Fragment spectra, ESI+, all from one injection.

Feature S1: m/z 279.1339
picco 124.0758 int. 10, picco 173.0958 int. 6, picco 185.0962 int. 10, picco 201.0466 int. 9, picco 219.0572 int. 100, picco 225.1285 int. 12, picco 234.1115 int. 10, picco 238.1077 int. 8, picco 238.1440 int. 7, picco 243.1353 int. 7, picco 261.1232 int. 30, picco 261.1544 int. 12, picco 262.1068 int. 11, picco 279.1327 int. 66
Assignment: Ion formula C14H19N2O4+; adduct and structure open. A better scan would help confirm this. Eluted at 219 s.

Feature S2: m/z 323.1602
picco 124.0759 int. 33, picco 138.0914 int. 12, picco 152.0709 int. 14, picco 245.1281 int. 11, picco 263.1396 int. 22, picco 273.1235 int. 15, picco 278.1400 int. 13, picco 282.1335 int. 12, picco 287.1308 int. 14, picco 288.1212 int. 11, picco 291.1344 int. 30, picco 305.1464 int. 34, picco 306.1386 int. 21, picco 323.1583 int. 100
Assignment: Losses from the precursor: CH4O to 291.1344, CH3NO to 278.1400, C2H4O2 to 263.1396. Small ions: 152.0709 C8H10NO2+, 138.0914 C8H12NO+, 124.0759 C7H10NO+. Formula: undetermined. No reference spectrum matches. Eluted at 221 s.

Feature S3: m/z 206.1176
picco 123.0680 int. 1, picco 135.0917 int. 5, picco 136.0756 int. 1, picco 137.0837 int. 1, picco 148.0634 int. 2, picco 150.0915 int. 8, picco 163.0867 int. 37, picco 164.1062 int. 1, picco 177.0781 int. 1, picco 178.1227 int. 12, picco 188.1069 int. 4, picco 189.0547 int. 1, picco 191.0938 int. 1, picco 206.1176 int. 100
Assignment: Ion formula probably C12H16NO2+. A better scan would help confirm this. Eluted at 221 s.

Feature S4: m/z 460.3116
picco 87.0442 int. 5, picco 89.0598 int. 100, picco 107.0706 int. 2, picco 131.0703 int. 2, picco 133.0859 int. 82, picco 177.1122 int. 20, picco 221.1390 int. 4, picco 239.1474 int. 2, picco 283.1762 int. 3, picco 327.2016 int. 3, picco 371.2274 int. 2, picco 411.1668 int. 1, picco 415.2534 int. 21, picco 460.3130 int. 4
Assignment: [M+NH4]+ of C20H42O10; best candidate, uncertain: PEG-10EO, CCOCCOCCOCCOCCOCCOCCOCCOCCOCCO. Class: Organooxygen compounds. Eluted at 233 s.
Peak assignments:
87.0442 = C4H7O2+
89.0598 = C4H9O2+
133.0859 = C6H13O3+
177.1122 = C8H17O4+
221.1390 = C10H21O5+
415.2534 = C18H39O10+ (C2H7N lost)
460.3130 = C20H46NO10+ (precursor)
Possible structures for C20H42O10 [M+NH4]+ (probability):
PEG-10EO, CCOCCOCCOCCOCCOCCOCCOCCOCCOCCO 55%
something else 45%

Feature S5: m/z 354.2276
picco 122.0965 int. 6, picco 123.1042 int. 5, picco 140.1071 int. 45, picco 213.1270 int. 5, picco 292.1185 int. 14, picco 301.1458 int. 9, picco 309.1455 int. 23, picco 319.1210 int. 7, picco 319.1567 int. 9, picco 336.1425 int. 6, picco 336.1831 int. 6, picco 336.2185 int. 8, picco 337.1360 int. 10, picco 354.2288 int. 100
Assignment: Ion formula probably C19H32NO5+. Eluted at 210 s.

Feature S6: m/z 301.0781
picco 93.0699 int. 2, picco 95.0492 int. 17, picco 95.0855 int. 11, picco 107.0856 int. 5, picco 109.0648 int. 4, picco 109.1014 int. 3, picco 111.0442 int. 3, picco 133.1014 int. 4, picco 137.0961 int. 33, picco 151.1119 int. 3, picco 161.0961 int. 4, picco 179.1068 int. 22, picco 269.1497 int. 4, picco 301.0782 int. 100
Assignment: Small ions: 137.0961 C9H13O+, 111.0442 C6H7O2+, 109.0648 C7H9O+, 107.0856 C8H11+, 95.0855 C7H11+, 95.0492 C6H7O+, 93.0699 C7H9+. Formula: undetermined. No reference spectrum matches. Eluted at 219 s.

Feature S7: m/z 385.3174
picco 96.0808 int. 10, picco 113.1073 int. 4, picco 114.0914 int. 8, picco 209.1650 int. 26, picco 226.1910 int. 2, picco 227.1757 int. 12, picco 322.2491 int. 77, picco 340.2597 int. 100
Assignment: Losses from the precursor: C2H7N to 340.2597. Candidate ion formulas, none certain: C20H41N4O3+, score 0.82. The first would be C20H40N4O3 as [M+H]+. If C20H41N4O3+: assigned ions: 340.2597 C18H34N3O3+, 322.2491 C18H32N3O2+, 227.1757 C12H23N2O2+, 209.1650 C12H21N2O+, 114.0914 C6H12NO+, 96.0808 C6H10N+. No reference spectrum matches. Eluted at 227 s.

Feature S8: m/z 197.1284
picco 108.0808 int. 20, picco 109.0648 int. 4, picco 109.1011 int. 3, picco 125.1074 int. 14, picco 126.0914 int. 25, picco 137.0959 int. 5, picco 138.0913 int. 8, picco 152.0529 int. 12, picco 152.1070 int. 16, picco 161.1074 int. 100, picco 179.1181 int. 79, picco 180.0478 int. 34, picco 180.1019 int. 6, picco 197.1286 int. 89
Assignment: Ion C10H17N2O2+, likely [M+H]+ of C10H16N2O2; structure open. Eluted at 208 s.
Peak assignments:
108.0808 = C7H10N+ (C3H7NO2 lost)
109.0648 = C7H9O+ (C3H8N2O lost)
125.1074 = C7H13N2+ (C3H4O2 lost)
126.0914 = C7H12NO+ (C3H5NO lost)
137.0959 = C9H13O+ (CH4N2O lost)
138.0913 = C8H12NO+ (C2H5NO lost)
152.1070 = C9H14NO+ (CH3NO lost)
161.1074 = C10H13N2+ (2 H2O lost)
179.1181 = C10H15N2O+ (H2O lost)
180.1019 = C10H14NO2+ (NH3 lost)
197.1286 = C10H17N2O2+ (precursor)

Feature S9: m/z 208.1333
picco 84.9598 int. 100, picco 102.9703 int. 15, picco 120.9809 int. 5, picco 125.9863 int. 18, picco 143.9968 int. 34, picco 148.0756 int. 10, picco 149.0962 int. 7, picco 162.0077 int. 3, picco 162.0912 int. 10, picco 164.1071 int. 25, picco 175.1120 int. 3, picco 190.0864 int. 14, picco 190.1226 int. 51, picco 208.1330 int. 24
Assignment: Ion formula probably C12H18NO2+. Possibly formed in the source. Much of the strong signal is not assigned to this ion. Eluted at 230 s.

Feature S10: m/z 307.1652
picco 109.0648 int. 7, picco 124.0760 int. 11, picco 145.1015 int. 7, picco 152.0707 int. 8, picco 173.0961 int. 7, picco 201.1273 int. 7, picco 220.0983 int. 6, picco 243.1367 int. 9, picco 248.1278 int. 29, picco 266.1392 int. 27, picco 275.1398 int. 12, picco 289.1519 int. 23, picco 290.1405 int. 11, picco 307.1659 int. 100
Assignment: Ion formula probably C16H23N2O4+. Eluted at 239 s.
Peak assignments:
109.0648 = C7H9O+
124.0760 = C7H10NO+
145.1015 = C11H13+
152.0707 = C8H10NO2+
173.0961 = C12H13O+
201.1273 = C14H17O+
248.1278 = C14H18NO3+ (C2H5NO lost)
266.1392 = C14H20NO4+ (C2H3N lost)
275.1398 = C15H19N2O3+ (CH4O lost)
307.1659 = C16H23N2O4+ (precursor)

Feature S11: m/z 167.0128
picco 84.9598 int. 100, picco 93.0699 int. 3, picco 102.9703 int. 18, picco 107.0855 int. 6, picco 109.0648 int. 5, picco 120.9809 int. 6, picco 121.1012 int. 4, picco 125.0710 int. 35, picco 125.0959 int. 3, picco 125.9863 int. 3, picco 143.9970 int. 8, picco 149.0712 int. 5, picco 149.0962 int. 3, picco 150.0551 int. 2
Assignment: Likely inorganic or metal-containing ion. Eluted at 229 s.

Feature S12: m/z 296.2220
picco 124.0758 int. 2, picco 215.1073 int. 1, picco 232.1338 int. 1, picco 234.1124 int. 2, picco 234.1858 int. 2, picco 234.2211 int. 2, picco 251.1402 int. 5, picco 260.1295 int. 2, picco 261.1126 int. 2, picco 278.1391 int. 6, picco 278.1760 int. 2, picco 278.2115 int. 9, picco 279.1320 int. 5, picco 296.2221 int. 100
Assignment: Ion formula probably C17H30NO3+. Eluted at 228 s.

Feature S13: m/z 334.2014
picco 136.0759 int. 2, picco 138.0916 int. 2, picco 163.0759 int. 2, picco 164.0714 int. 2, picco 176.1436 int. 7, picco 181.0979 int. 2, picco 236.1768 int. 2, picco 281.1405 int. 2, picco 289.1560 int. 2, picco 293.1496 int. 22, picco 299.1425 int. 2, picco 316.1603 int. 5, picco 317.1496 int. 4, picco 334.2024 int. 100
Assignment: Ion formula probably C19H28NO4+. Eluted at 226 s.

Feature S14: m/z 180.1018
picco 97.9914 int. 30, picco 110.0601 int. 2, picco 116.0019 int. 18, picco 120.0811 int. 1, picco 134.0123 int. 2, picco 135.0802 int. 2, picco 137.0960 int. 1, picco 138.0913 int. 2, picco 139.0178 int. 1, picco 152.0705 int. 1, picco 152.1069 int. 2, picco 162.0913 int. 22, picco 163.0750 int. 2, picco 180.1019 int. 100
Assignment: Ion formula probably C10H14NO2+. Eluted at 203 s.

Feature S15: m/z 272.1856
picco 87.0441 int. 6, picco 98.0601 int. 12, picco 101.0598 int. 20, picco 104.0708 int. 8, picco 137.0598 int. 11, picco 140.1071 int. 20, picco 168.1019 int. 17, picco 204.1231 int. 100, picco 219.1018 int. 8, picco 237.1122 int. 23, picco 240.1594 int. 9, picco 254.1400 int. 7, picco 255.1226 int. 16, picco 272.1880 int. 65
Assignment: Losses from the precursor: C5H8 to 204.1231. Small ions: 168.1019 C9H14NO2+, 140.1071 C8H14NO+, 104.0708 C4H10NO2+, 101.0598 C5H9O2+, 98.0601 C5H8NO+, 87.0441 C4H7O2+. Candidate ion formulas, none certain: C14H26NO4+, score 0.45. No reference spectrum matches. Eluted at 209 s.

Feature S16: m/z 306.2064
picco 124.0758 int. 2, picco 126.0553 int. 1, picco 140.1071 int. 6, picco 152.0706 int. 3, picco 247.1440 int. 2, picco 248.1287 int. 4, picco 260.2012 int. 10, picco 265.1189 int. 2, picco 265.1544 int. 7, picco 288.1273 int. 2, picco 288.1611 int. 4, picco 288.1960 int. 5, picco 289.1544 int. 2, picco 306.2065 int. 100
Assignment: Ion C18H28NO3+, likely [M+H]+ of C18H27NO3; structure open. Eluted at 234 s.
Peak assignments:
124.0758 = C7H10NO+
126.0553 = C6H8NO2+
140.1071 = C8H14NO+
152.0706 = C8H10NO2+
248.1287 = C14H18NO3+ (C4H10 lost)
260.2012 = C17H26NO+ (CH2O2 lost)
288.1960 = C18H26NO2+ (H2O lost)
306.2065 = C18H28NO3+ (precursor)

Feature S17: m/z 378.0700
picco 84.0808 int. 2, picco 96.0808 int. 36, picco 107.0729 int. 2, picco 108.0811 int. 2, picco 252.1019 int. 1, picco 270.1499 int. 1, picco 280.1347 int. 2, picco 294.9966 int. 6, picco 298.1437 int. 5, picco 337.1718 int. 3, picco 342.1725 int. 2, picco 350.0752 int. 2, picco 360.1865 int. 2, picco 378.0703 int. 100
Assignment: Small ions: 96.0808 C6H10N+. Candidate ion formulas, none certain: C19H15ClF2NO3+, score 0.37; C18H21BrNO3+, score 0.28; C12H17N3O9P+, score 0.12. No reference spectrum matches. Eluted at 244 s.

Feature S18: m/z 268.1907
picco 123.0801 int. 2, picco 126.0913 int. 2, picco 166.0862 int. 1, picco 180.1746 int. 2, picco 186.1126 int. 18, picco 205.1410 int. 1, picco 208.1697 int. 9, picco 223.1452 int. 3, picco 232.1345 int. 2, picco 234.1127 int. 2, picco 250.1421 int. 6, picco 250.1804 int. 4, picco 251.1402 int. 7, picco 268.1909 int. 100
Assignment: Ion C15H26NO3+, likely [M+H]+ of C15H25NO3; structure open. Eluted at 232 s.
Peak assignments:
123.0801 = C8H11O+
126.0913 = C7H12NO+
166.0862 = C9H12NO2+
180.1746 = C12H22N+ (C3H4O3 lost)
186.1126 = C9H16NO3+ (C6H10 lost)
208.1697 = C13H22NO+ (C2H4O2 lost)
250.1804 = C15H24NO2+ (H2O lost)
268.1909 = C15H26NO3+ (precursor)

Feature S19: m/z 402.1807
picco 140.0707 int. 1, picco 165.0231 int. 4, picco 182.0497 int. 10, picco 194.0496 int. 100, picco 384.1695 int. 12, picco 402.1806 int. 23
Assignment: Losses from the precursor: H2O to 384.1695. Formula: undetermined. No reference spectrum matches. Eluted at 212 s.

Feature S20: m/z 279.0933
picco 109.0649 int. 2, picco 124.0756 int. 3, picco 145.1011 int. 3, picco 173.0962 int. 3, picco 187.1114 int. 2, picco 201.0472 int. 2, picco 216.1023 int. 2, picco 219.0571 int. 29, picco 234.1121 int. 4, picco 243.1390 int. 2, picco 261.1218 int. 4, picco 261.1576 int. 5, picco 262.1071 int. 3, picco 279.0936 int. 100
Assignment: Ion formula probably C18H16OP+. A better scan would help confirm this. Eluted at 237 s.

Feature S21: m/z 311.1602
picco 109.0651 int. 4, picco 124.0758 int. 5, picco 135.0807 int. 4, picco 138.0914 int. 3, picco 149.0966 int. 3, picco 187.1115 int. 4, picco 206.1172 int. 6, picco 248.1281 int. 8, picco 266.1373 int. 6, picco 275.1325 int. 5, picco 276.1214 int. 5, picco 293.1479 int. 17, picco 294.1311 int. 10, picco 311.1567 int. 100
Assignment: Small ions: 149.0966 C10H13O+, 138.0914 C8H12NO+, 135.0807 C9H11O+, 124.0758 C7H10NO+, 109.0651 C7H9O+. Formula: undetermined. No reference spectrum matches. Eluted at 222 s.

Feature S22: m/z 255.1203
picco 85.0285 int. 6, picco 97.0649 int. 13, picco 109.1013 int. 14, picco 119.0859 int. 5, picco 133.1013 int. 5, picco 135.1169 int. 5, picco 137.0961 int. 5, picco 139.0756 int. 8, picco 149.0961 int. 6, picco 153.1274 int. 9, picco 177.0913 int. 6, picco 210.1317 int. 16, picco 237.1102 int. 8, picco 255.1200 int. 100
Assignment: Ion formula probably C11H20NaO5+. Eluted at 236 s.
Peak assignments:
85.0285 = C4H5O2+
97.0649 = C6H9O+
109.1013 = C8H13+
119.0859 = C9H11+
133.1013 = C10H13+
135.1169 = C10H15+
137.0961 = C9H13O+
139.0756 = C8H11O2+
149.0961 = C10H13O+
153.1274 = C10H17O+
177.0913 = C11H13O2+ (H7NaO3 lost)
237.1102 = C11H18NaO4+ (H2O lost)
255.1200 = C11H20NaO5+ (precursor)

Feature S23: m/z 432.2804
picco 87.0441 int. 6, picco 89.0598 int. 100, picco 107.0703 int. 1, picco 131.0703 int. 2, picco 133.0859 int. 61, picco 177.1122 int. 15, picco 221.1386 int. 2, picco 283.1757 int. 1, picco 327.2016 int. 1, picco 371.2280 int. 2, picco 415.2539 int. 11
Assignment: Likely Nonaethylene glycol, OCCOCCOCCOCCOCCOCCOCCOCCOCCO (C18H38O10, [M+NH4]+). Class: Organooxygen compounds. Eluted at 232 s.
Peak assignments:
87.0441 = C4H7O2+
89.0598 = C4H9O2+ (piece *CCOCCO)
133.0859 = C6H13O3+ (piece *CCOCCOCCO)
177.1122 = C8H17O4+ (piece *CCOCCOCCOCCO)
415.2539 = C18H39O10+ (NH3 lost)
Possible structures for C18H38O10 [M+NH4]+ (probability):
Nonaethylene glycol, OCCOCCOCCOCCOCCOCCOCCOCCOCCO 88%
something else 12%

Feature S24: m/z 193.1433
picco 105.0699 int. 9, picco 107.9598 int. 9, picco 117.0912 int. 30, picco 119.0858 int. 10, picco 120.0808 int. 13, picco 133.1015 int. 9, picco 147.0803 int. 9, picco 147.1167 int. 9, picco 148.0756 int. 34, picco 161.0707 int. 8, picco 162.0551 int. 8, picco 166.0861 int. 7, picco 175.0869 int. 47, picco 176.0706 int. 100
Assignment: Small ions: 120.0808 C8H10N+, 117.0912 C6H13O2+. Formula: undetermined. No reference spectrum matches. Eluted at 206 s.

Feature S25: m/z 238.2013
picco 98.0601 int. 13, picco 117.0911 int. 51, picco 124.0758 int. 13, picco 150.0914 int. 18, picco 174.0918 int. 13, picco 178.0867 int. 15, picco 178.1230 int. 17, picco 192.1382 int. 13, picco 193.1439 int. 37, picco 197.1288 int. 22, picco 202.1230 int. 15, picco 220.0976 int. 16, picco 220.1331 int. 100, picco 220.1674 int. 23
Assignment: Ion formula probably C11H28NO4+. A better scan would help confirm this. Eluted at 205 s.

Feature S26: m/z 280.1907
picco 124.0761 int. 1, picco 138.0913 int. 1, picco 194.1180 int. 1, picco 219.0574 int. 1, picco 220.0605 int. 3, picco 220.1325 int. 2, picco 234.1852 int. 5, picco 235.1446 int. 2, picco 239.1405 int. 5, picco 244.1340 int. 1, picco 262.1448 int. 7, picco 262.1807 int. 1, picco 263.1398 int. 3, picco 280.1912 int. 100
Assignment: Ion C16H26NO3+, likely [M+H]+ of C16H25NO3; structure open. Eluted at 224 s.

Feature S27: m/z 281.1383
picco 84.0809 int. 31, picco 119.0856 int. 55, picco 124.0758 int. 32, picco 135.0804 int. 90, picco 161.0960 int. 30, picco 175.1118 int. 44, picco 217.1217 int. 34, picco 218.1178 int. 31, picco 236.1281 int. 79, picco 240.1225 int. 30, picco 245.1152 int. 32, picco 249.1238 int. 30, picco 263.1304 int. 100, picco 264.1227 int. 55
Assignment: Losses from the precursor: CH2O2 + H2O to 217.1217, C6H10O4 to 135.0804, C6H10O5 to 119.0856. Small ions: 135.0804 C9H11O+, 124.0758 C7H10NO+, 119.0856 C9H11+, 84.0809 C5H10N+. Commonly read as 84.0809 (lysine or pipecolate immonium), though other structures fit. Formula: undetermined. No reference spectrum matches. Eluted at 238 s.

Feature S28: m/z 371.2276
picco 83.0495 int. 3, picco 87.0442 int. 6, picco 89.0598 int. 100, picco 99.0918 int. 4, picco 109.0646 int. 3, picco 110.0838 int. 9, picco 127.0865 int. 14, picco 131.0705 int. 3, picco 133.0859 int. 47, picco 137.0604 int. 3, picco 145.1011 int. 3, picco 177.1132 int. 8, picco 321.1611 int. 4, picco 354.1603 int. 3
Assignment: Likely Octaethylene glycol, OCCOCCOCCOCCOCCOCCOCCOCCO (C16H34O9, [M+H]+). Class: Organooxygen compounds. Eluted at 218 s.
Peak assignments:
87.0442 = C4H7O2+
89.0598 = C4H9O2+ (piece *CCOCCO)
133.0859 = C6H13O3+ (piece *CCOCCOCCO)
177.1132 = C8H17O4+ (piece *CCOCCOCCOCCO)
Possible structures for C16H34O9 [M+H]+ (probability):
Octaethylene glycol, OCCOCCOCCOCCOCCOCCOCCOCCO 87%
something else 13%

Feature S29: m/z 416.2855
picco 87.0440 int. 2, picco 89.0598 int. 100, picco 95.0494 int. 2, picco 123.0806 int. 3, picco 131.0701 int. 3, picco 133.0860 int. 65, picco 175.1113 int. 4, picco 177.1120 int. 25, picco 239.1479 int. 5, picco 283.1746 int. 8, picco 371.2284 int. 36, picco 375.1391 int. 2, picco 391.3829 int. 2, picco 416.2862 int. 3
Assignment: Ion C18H42NO9+, likely [M+NH4]+ of C18H38O9; structure open. Class: Organooxygen compounds. Eluted at 218 s.
Peak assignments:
89.0598 = C4H9O2+
133.0860 = C6H13O3+
177.1120 = C8H17O4+
283.1746 = C12H27O7+
371.2284 = C16H35O9+ (C2H7N lost)
416.2862 = C18H42NO9+ (precursor)
Possible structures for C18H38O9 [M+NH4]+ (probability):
3,6,9,12,15,18,21,24-octaoxahexacosan-1-ol, CCOCCOCCOCCOCCOCCOCCOCCOCCO 41%
something else 59%

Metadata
Source given for the study: environmental samples
Instrument: Q Exactive
Sample: method: C18 reverse phase, Q Exactive, positive ESI; extract: solid phase extraction (PPL), methanol; material: dissolved organic matter from seawater (PPL extract); setting: oxycline
Data set: Lab ETNP 2017 and 2018
